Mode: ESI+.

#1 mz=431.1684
{(86.0965, 6)[C5H12N+]  (96.0044, 6)[C2H3NNaO2+]  (116.0693, 29)[C5H10NO2+]  (144.0797, 7)[C10H10N+]  (146.0622, 26)  (159.0901, 11)  (184.0443, 5)  (188.0706, 100)[C11H10NO2+]  (189.0704, 13)  (205.0973, 22)  (210.0517, 4)  (217.0659, 4)  (227.0791, 73)  (229.1564, 35)  (230.1586, 5)  (261.0563, 16)[C9H10N4NaO4+]  (279.0663, 11)}
Interpretation: Best ion formula, uncertain: C22H24N4NaO4+. Retention 1.5 min.

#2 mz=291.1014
{(73.0117, 14)[C3H5S+]  (84.0447, 42)[C4H6NO+]  (85.0284, 4)[C4H5O2+]  (99.0265, 10)[C5H7S+]  (116.0522, 6)[C5H10NS+]  (130.0510, 12)  (145.0322, 100)[C6H9O2S+]  (146.0352, 8)  (162.0588, 7)[C6H12NO2S+]}
Interpretation: Tentatively CC=CSCC(NC(=O)CCC(N)C(=O)O)C(=O)O (C11H18N2O5S, [M+H]+). Class: Carboxylic acids and derivatives. Retention 1.6 min.
Possible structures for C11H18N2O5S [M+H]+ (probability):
- CC=CSCC(NC(=O)CCC(N)C(=O)O)C(=O)O (54%)
- not listed (46%)

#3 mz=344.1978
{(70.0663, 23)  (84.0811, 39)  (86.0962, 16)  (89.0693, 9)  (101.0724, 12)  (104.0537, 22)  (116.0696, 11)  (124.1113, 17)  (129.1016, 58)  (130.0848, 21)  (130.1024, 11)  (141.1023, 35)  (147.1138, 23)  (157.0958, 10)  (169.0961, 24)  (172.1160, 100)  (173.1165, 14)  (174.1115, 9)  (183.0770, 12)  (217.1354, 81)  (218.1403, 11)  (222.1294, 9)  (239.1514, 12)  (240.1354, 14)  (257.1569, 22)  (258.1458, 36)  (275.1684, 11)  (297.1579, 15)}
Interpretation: By mass alone: 116.0696 C5H10NO2+, 89.0693 C3H9N2O+, 86.0962 C5H12N+, 84.0811 C5H10N+, 70.0663 C4H8N+. Tentative formulas, best first: C16H30N3O3S+, score 0.20. Retention 1.9 min.

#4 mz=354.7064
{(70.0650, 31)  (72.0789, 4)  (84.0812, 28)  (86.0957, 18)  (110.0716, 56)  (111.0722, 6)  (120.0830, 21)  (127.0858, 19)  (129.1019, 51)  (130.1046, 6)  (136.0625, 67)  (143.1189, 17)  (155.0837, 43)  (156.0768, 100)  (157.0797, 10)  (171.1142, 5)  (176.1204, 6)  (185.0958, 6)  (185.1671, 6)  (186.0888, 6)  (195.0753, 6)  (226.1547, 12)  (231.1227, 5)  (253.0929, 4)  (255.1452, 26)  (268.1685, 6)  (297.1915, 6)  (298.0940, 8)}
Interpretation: By mass alone: 86.0957 C5H12N+, 84.0812 C5H10N+, 70.0650 C4H8N+. Retention 1.9 min.

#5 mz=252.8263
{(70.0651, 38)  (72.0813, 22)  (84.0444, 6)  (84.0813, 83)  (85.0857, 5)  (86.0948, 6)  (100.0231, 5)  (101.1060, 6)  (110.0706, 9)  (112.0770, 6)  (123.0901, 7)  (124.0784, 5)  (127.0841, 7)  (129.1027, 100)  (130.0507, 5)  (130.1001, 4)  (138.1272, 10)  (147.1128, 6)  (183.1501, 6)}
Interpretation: Unknown. Retention 2.0 min.

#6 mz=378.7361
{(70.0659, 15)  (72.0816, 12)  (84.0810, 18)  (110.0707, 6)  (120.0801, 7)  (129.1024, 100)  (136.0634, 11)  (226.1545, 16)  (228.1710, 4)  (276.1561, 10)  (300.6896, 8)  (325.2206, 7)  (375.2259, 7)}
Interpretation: By mass alone: 84.0810 C5H10N+, 72.0816 C4H10N+, 70.0659 C4H8N+. Retention 2.0 min.

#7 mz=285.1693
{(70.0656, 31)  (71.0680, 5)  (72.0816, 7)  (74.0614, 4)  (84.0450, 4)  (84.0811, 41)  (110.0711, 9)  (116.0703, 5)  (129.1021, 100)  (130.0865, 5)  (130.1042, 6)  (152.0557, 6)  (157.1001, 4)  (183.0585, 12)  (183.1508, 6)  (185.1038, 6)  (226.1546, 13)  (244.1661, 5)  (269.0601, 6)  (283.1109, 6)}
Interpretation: By mass alone: 84.0811 C5H10N+, 72.0816 C4H10N+, 70.0656 C4H8N+. Retention 2.0 min.

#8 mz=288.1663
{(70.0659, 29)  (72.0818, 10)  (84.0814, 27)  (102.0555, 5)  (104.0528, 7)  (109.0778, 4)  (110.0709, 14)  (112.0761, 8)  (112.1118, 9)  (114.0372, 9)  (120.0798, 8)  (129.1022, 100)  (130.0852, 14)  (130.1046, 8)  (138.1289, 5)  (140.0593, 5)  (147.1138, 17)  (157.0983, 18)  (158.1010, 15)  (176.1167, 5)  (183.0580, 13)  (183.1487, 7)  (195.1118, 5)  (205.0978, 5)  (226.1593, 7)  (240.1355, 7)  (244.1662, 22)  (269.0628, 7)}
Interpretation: By mass alone: 112.1118 C7H14N+, 84.0814 C5H10N+, 72.0818 C4H10N+, 70.0659 C4H8N+. Retention 2.0 min.

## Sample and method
Source given for the study: food metagenome
Acquired on: maXis
Preparation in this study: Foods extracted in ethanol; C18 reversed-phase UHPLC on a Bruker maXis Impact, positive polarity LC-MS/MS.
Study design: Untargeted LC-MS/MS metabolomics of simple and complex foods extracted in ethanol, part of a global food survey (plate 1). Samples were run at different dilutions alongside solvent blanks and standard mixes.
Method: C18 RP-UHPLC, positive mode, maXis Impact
Dose: 1x dilution
Extract: ethanol
Material: food
Study: FOOD Project - Plate 1
Tags: Global FoodOmics, plate_1, simple and complex
Accession: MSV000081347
